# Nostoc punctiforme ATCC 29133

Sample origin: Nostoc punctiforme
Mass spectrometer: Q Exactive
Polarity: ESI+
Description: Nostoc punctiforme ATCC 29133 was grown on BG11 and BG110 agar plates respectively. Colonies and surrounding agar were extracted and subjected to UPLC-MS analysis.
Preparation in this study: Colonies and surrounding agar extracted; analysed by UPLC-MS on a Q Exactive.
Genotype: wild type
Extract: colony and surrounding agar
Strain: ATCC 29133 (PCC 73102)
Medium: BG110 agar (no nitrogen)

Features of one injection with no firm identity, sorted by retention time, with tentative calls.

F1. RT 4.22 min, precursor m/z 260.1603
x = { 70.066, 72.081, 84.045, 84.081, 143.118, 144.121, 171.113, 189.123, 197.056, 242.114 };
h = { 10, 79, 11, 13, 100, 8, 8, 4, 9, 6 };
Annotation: Fragments with one fitting formula: 84.081 C5H10N+, 84.045 C4H6NO+, 72.081 C4H10N+, 70.066 C4H8N+. Formula: undetermined. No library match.

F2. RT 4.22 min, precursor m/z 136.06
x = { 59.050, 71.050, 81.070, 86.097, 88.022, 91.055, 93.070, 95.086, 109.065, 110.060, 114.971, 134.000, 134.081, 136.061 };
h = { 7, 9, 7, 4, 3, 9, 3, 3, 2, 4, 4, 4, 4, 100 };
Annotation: Fragments with one fitting formula: 71.050 C4H7O+, 59.050 C3H7O+. Formula: undetermined. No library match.

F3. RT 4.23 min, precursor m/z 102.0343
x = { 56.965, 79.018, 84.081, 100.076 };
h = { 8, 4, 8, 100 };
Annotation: Formula: undetermined. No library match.

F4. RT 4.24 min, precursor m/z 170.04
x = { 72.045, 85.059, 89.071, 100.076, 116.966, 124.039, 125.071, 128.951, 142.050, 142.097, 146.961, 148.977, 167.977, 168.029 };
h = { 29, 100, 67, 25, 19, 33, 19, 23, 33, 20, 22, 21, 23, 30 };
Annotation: Formula: undetermined. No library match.

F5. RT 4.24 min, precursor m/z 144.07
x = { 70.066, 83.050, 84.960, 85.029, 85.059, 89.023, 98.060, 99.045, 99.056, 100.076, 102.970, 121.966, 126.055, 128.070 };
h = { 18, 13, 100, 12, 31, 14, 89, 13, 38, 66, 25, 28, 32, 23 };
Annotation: Formula: undetermined. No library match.

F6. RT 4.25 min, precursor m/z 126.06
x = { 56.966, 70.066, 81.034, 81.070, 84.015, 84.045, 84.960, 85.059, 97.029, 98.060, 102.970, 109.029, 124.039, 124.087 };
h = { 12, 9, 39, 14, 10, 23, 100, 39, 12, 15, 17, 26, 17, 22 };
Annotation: Formula: undetermined. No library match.

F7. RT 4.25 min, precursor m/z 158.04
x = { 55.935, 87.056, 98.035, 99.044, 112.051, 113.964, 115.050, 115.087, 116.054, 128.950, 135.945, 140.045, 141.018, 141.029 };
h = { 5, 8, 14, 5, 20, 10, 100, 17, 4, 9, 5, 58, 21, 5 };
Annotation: Fragments with one fitting formula: 112.051 C4H6N3O+, 99.044 C5H7O2+, 98.035 C3H4N3O+. Formula: undetermined. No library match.

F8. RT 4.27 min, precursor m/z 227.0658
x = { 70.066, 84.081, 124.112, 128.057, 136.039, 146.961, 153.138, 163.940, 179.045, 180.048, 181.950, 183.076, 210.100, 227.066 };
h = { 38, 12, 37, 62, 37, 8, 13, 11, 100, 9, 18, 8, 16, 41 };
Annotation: Fragments with one fitting formula: 84.081 C5H10N+, 70.066 C4H8N+. Often a marker: 70.066 (proline immonium); isomers are possible. Formula: undetermined. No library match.

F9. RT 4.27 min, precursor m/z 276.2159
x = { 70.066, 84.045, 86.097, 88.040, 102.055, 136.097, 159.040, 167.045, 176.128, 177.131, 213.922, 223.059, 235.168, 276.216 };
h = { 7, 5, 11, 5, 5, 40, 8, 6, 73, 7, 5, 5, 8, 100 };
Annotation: Fragments with one fitting formula: 136.097 C5H14NO3+, 102.055 C4H8NO2+, 88.040 C3H6NO2+, 86.097 C5H12N+, 70.066 C4H8N+. Formula: undetermined. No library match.

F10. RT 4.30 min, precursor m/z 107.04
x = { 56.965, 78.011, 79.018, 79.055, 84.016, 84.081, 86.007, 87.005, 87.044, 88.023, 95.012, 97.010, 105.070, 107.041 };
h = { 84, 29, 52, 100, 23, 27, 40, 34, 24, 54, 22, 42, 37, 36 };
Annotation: Formula: undetermined. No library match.

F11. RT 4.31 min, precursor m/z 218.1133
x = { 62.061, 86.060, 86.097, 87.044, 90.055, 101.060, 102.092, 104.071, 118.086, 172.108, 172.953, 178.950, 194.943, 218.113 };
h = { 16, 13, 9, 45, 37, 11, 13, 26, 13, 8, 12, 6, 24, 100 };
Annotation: Fragments with one fitting formula: 118.086 C5H12NO2+, 104.071 C4H10NO2+, 90.055 C3H8NO2+, 87.044 C4H7O2+, 62.061 C2H8NO+. Formula: undetermined. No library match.

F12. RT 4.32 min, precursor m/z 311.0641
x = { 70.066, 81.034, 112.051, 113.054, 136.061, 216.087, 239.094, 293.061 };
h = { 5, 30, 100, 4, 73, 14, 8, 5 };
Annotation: Fragments with one fitting formula: 112.051 C4H6N3O+, 81.034 C5H5O+, 70.066 C4H8N+. Formula: undetermined. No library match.

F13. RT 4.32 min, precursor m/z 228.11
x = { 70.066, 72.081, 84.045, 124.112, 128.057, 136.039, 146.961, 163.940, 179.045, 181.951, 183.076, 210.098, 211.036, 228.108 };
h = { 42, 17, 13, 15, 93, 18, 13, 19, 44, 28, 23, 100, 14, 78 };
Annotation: Fragments with one fitting formula: 124.112 C8H14N+, 84.045 C4H6NO+, 72.081 C4H10N+, 70.066 C4H8N+. Often a marker: 70.066 (proline immonium); isomers are possible. Formula: undetermined. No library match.

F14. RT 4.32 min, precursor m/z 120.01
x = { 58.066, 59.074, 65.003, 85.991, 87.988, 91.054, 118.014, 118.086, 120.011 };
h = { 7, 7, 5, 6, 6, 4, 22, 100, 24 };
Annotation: Formula: undetermined. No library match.

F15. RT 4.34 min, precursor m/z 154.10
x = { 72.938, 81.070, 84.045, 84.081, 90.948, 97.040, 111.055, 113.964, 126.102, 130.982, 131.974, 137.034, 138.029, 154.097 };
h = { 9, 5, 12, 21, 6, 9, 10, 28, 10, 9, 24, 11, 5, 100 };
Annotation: Fragments with one fitting formula: 81.070 C6H9+. Formula: undetermined. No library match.

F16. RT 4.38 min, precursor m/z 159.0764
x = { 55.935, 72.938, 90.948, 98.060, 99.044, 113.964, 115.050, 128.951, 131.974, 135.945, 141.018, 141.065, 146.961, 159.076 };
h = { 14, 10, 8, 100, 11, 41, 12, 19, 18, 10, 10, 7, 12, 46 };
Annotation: Fragments with one fitting formula: 141.065 C6H9N2O2+, 115.050 C4H7N2O2+, 99.044 C5H7O2+, 98.060 C5H8NO+. Formula: undetermined. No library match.

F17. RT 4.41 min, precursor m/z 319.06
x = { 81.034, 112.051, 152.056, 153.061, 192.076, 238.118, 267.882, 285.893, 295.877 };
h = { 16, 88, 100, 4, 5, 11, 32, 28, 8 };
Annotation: Fragments with one fitting formula: 112.051 C4H6N3O+, 81.034 C5H5O+. Formula: undetermined. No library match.

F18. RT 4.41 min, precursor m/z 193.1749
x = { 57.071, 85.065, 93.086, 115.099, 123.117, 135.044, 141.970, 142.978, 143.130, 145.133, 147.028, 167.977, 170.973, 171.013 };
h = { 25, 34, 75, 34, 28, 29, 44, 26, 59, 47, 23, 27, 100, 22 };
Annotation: Formula: undetermined. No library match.

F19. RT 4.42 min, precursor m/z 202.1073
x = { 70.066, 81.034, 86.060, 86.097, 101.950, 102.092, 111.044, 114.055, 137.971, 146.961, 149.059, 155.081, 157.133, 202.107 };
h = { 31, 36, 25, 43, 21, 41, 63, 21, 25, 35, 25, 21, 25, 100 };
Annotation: Fragments with one fitting formula: 111.044 C6H7O2+, 102.092 C5H12NO+, 86.097 C5H12N+, 81.034 C5H5O+, 70.066 C4H8N+. Often a marker: 86.097 (leucine or isoleucine immonium), 70.066 (proline immonium); isomers are possible. Formula: undetermined. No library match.

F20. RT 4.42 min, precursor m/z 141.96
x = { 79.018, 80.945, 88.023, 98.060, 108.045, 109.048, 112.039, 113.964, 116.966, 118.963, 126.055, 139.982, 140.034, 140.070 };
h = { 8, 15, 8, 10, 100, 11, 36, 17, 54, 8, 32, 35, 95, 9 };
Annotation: Formula: undetermined. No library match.

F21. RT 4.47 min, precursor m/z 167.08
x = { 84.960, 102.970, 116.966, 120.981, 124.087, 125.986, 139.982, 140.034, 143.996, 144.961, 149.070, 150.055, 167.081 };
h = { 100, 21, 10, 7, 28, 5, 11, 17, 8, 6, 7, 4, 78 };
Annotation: Formula: undetermined. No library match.

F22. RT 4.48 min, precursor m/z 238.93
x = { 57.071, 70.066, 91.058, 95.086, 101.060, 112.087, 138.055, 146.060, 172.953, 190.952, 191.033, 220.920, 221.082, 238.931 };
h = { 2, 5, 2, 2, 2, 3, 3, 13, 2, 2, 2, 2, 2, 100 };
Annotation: Formula: undetermined. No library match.

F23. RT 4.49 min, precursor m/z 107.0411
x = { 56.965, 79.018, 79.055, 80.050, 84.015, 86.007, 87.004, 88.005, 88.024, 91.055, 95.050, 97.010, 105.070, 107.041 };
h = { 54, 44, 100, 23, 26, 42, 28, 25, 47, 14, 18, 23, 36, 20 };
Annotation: Formula: undetermined. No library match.

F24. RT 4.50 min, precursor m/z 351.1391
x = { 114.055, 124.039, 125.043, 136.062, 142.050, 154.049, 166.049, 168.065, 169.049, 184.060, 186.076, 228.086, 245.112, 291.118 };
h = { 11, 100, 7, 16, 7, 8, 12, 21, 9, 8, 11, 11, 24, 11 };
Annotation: Fragments with one fitting formula: 142.050 C6H8NO3+, 114.055 C5H8NO2+. Formula: undetermined. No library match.

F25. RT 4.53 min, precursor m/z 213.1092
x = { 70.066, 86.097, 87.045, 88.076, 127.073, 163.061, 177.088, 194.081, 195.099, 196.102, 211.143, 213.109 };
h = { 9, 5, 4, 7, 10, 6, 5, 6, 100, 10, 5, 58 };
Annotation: Formula: undetermined. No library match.

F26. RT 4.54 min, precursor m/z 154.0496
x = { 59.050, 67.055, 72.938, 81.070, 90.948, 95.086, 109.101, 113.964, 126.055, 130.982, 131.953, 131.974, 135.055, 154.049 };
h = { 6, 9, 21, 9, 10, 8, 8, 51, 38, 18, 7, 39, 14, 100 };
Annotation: Fragments with one fitting formula: 67.055 C5H7+, 59.050 C3H7O+. Formula: undetermined. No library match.

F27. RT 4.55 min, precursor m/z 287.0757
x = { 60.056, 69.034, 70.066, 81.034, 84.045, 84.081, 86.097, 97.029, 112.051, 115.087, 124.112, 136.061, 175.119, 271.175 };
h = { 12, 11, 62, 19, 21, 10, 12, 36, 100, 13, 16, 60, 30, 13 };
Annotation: Fragments with one fitting formula: 112.051 C4H6N3O+, 97.029 C5H5O2+, 84.045 C4H6NO+, 81.034 C5H5O+, 70.066 C4H8N+. Often a marker: 84.045 (glutamate or glutamine fragment), 70.066 (proline immonium); isomers are possible. Formula: undetermined. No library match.

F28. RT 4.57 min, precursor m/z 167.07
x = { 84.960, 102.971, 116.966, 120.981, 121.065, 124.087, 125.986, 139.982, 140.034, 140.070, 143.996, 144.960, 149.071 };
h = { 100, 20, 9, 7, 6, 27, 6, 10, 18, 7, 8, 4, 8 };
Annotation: Fragments with one fitting formula: 121.065 C8H9O+. Formula: undetermined. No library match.

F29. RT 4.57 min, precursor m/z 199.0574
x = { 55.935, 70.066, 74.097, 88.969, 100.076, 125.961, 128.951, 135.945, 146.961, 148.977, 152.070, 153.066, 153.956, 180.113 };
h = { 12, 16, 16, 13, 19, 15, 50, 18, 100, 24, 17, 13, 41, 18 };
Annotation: Formula: undetermined. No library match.
